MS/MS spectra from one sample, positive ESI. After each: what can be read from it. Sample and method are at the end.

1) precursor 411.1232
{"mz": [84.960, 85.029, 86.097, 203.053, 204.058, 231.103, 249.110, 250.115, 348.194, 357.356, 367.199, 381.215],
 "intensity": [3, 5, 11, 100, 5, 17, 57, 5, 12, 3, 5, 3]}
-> Low-mass fragments fit 86.097 C5H12N+, 85.029 C4H5O2+. Tentative formulas, best first: C18H23N2O7S+ (74% of fragment height). Retention time: 1.8 min.

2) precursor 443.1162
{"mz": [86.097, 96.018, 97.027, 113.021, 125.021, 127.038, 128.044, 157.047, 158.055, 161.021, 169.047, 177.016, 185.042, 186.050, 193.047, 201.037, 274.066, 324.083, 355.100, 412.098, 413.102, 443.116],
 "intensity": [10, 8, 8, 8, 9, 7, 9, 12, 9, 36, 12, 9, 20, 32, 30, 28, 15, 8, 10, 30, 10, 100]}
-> Low-mass fragments fit 96.018 C3H2N3O+, 86.097 C5H12N+. Retention time: 1.9 min.

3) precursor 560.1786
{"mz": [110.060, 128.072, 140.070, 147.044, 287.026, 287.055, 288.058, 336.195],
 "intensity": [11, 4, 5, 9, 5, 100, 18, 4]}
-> Tentative formulas, best first: C27H30NO12+ (87% of fragment height). Retention time: 1.9 min.

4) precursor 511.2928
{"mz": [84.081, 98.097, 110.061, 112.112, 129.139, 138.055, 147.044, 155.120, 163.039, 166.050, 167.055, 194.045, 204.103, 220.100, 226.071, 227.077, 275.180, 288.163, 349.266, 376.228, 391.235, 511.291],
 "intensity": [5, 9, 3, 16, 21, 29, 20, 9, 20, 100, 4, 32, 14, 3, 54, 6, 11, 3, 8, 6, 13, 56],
 "annotation": ["C5H10N+", "C6H12N+", "", "C7H14N+", "C7H17N2+", "C7H8NO2+", "C9H7O2+", "", "C9H7O3+", "C8H8NO3+", "", "C9H8NO4+", "C12H14NO2+", "", "C10H12NO5+", "", "C21H23+", "", "C24H33N2+", "C25H30NO2+", "C20H31N4O4+", "C28H39N4O5+ (precursor)"]}
-> Likely formula C28H38N4O5 ([M+H]+, ion C28H39N4O5+). A better scan would help confirm this. Confidence 0.83. Retention time: 1.9 min.
Candidates for C28H38N4O5 [M+H]+, with the chance of each: NCCCNCCCCNCCCN(C(=O)C=Cc1ccc(O)cc1)C(=O)C=Cc1ccc(O)c(O)c1, p=0.19; O=C1CC(c2ccc(O)cc2)NCCCNCCCCN(C(=O)C=Cc2ccc(O)c(O)c2)CCCN1 (in silico), p=0.05; something else, p=0.76

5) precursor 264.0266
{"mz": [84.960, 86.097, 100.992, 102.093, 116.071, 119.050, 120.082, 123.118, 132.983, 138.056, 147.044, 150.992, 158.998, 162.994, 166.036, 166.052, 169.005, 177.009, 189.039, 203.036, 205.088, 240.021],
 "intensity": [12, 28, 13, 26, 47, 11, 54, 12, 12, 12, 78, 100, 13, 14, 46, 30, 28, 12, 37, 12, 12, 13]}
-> Composition C10H11KNO5+; not identified further. This ion alone may not settle the call. Much of the strong signal is not assigned to this ion. Retention time: 1.9 min.

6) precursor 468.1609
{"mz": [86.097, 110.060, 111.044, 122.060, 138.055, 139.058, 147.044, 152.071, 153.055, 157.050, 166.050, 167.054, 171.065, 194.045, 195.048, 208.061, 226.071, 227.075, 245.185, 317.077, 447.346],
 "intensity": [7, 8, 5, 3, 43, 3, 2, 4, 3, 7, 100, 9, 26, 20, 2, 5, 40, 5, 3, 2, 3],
 "annotation": ["C5H12N+", "C6H8NO+", "C6H7O2+", "", "C7H8NO2+", "", "", "", "", "C7H9O4+", "C8H8NO3+", "", "C8H11O4+", "C9H8NO4+", "", "C10H10NO4+", "C10H12NO5+", "", "", "", ""]}
-> [2M+NH4]+ of C10H11NO5; best candidate, uncertain: HDMBOA, COc1ccc2c(c1)OC(O)C(=O)N2OC. This ion alone may not settle the call. Confidence 0.59. Retention time: 1.9 min.

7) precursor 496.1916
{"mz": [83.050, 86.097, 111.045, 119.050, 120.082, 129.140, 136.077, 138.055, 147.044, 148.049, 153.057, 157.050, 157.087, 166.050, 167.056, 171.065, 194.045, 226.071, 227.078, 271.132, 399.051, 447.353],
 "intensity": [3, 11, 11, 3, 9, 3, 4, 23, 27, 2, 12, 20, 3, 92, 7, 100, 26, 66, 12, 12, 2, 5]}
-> Low-mass fragments fit 111.045 C6H7O2+, 86.097 C5H12N+. Retention time: 1.9 min.

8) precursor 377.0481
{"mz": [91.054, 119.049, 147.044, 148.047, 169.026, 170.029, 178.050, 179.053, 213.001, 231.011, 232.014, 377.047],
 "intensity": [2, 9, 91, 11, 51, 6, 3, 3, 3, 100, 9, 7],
 "annotation": ["", "C8H7O+", "C9H7O2+", "", "C9H6NaO2+", "", "", "", "", "C6H8NaO8+", "", "C15H14NaO10+ (precursor)"]}
-> [M+Na]+ of C15H14O10; best candidate, uncertain: O=C(O)CC(O)(C(=O)O)C(OC(=O)C=Cc1ccc(O)cc1)C(=O)O. Confidence 0.61. Retention time: 1.9 min.
Candidates for C15H14O10 [M+Na]+, with the chance of each: O=C(O)CC(O)(C(=O)O)C(OC(=O)C=Cc1ccc(O)cc1)C(=O)O, p=0.61; something else, p=0.39

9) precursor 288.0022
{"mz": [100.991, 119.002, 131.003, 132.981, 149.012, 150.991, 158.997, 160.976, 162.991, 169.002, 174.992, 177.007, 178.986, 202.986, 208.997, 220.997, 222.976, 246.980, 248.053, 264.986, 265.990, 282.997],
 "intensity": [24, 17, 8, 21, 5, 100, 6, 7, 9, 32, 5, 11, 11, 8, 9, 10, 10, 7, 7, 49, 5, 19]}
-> Likely calcium adduct ion: CaC9H9N2O5Na+. Confidence 0.73. Retention time: 1.9 min.

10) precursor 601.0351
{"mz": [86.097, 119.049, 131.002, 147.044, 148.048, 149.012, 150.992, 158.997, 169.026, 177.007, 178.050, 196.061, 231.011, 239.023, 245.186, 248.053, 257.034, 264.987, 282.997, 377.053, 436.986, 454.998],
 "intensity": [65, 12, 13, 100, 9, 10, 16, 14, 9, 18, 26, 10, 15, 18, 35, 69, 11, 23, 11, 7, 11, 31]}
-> Low-mass fragments fit 86.097 C5H12N+. Retention time: 1.9 min.

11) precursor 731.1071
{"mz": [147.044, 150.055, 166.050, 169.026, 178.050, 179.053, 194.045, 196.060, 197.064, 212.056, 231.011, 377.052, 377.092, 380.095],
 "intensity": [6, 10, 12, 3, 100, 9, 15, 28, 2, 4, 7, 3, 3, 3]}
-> Composition C30H28NaO20+; not identified further. A better scan would help confirm this. Much of the strong signal is not assigned to this ion. Retention time: 1.9 min.

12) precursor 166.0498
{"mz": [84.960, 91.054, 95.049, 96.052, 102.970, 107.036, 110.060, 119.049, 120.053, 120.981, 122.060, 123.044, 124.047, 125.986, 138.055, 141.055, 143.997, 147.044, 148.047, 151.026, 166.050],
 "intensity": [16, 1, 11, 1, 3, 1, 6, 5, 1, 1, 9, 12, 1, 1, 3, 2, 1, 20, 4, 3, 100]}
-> Likely formula C8H7NO3 ([M+H]+, ion C8H8NO3+). Retention time: 1.9 min.

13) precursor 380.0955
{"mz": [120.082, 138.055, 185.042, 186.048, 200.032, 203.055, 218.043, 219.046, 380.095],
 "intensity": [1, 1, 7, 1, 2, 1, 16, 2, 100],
 "annotation": ["", "C7H8NO2+", "C6H10NaO5+", "", "C9H7NNaO3+", "", "C9H9NNaO4+", "", "C15H19NNaO9+ (precursor)"]}
-> Likely HMBOA + O-Hex, COc1ccc2c(c1)OC(OC1OC(CO)C(O)C(O)C1O)C(=O)N2 or a close isomer (C15H19NO9, [M+Na]+). Confidence 0.70. Retention time: 2.0 min.
Candidates for C15H19NO9 [M+Na]+, with the chance of each: HMBOA + O-Hex, COc1ccc2c(c1)OC(OC1OC(CO)C(O)C(O)C1O)C(=O)N2, p=0.70; cyclo-dopa 5-O-glucoside, O=C(O)C1Cc2cc(OC3OC(CO)C(O)C(O)C3O)c(O)cc2N1, p=0.08; O=C1Nc2ccc(CO)cc2OC1OC1OC(CO)C(O)C(O)C1O, p=0.03; something else, p=0.19

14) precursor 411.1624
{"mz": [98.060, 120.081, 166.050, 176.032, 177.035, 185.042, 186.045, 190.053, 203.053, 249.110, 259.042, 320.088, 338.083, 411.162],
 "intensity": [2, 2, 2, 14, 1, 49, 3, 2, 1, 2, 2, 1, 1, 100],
 "annotation": ["", "", "", "", "", "C6H10NaO5+", "", "", "", "", "C8H12NaO8+", "", "", "C18H28NaO9+ (precursor)"]}
-> Ion formula probably C18H28NaO9+. A better scan would help confirm this. Confidence 0.84. Retention time: 2.0 min.

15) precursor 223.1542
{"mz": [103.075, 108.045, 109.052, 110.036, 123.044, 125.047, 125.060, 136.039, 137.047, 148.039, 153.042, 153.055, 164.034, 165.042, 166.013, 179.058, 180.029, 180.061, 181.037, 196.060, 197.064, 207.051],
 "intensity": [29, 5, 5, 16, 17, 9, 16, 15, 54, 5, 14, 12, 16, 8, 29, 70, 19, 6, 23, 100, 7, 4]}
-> Composition C10H23O5+; not identified further. Much of the strong signal is not assigned to this ion. Retention time: 2.0 min.

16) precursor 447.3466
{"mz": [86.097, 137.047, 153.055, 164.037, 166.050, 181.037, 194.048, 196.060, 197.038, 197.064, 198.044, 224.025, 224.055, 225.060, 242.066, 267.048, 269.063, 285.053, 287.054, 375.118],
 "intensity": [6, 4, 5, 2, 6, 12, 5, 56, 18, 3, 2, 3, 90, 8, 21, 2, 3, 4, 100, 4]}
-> Ion formula probably C28H47O4+. A better scan would help confirm this. Much of the strong signal is not assigned to this ion. Retention time: 2.0 min.

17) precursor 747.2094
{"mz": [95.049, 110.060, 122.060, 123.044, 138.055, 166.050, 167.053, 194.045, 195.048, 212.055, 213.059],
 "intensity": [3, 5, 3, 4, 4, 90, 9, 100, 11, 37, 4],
 "annotation": ["", "C6H8NO+", "", "", "C7H8NO2+", "C8H8NO3+", "", "C9H8NO4+", "", "C9H10NO5+", ""]}
-> Ion formula probably C30H39N2O20+. Class: Organooxygen compounds. Confidence 0.88. Retention time: 2.0 min.
Candidates for C15H19NO10 [2M+H]+, with the chance of each: DIMBOA + O-Hex, COc1ccc2c(c1)OC(OC1OC(CO)C(O)C(O)C1O)C(=O)N2O, p=0.30; something else, p=0.70

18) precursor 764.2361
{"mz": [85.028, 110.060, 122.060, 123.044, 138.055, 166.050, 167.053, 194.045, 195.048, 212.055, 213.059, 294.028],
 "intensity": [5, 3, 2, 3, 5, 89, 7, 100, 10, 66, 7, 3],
 "annotation": ["C4H5O2+", "", "", "", "C7H8NO2+", "C8H8NO3+", "", "C9H8NO4+", "", "C9H10NO5+", "", ""]}
-> Ion formula probably C30H42N3O20+. This ion alone may not settle the call. Confidence 0.62. Retention time: 2.0 min.

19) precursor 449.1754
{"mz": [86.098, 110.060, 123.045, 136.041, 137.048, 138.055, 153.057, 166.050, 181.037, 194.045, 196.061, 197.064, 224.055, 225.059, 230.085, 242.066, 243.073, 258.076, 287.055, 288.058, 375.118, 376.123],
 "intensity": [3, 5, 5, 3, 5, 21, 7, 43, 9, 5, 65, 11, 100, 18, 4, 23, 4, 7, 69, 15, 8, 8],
 "annotation": ["", "C6H8NO+", "", "", "", "C7H8NO2+", "", "C8H8NO3+", "", "C9H8NO4+", "C9H10NO4+", "", "C10H10NO5+", "", "", "C10H12NO6+", "", "", "C15H11O6+", "", "", "C15H22NO10+ (loss of C3H7NO)"]}
-> Ion formula probably C18H29N2O11+. Confidence 0.76. Retention time: 2.0 min.

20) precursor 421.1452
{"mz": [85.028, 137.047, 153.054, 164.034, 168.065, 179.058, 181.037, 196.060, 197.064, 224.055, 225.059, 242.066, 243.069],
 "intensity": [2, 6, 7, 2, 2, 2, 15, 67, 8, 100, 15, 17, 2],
 "annotation": ["", "", "C8H9O3+", "", "", "", "C8H7NO4+•", "C9H10NO4+", "", "C10H10NO5+", "", "C10H12NO6+", ""]}
-> Likely COc1ccc2c(c1OC)OC(OC1OC(CO)C(O)C(O)C1O)C(=O)N2O or a close isomer (C16H21NO11, [M+NH4]+). Class: Organooxygen compounds. Confidence 0.72. Retention time: 2.0 min.
Candidates for C16H21NO11 [M+NH4]+, with the chance of each: COc1ccc2c(c1OC)OC(OC1OC(CO)C(O)C(O)C1O)C(=O)N2O, p=0.72; something else, p=0.28

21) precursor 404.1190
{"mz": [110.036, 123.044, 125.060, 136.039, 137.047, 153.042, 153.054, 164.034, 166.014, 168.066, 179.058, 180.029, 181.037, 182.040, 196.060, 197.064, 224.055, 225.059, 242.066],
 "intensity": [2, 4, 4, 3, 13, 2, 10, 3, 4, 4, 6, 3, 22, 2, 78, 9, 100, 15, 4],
 "annotation": ["", "", "", "", "C7H7NO2+•", "", "C8H9O3+", "", "", "", "", "", "C8H7NO4+•", "", "C9H10NO4+", "", "C10H10NO5+", "", "C10H12NO6+"]}
-> Tentatively COc1ccc2c(c1OC)OC(OC1OC(CO)C(O)C(O)C1O)C(=O)N2O or a related isomer (C16H21NO11, [M+H]+). Class: Organooxygen compounds. Confidence 0.58. Retention time: 2.0 min.
Candidates for C16H21NO11 [M+H]+, with the chance of each: COc1ccc2c(c1OC)OC(OC1OC(CO)C(O)C(O)C1O)C(=O)N2O, p=0.58; COc1cc2c(cc1OC)N(O)C(=O)C(OC1OC(CO)C(O)C(O)C1O)O2 (in silico), p=0.03; something else, p=0.39

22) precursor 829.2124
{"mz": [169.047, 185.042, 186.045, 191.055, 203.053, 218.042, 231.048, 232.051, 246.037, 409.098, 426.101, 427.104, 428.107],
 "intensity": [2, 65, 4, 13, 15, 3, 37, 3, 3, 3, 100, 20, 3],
 "annotation": ["", "C6H10NaO5+", "", "C7H11O6+", "C6H12NaO6+", "", "C7H12NaO7+", "", "", "", "", "", ""]}
-> Ion formula probably C32H42N2NaO22+. Class: Organooxygen compounds. Confidence 0.54. Retention time: 2.0 min.

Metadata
Sample origin: Zea mays with Bacillus subtilis
MS platform: Q-Exactive
Preparation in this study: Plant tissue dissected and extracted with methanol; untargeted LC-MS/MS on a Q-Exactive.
Material: corn plant tissue
Extract: methanol
Treatment: Bacillus subtilis inoculation
Project: Corn-Bacillus Interaction V
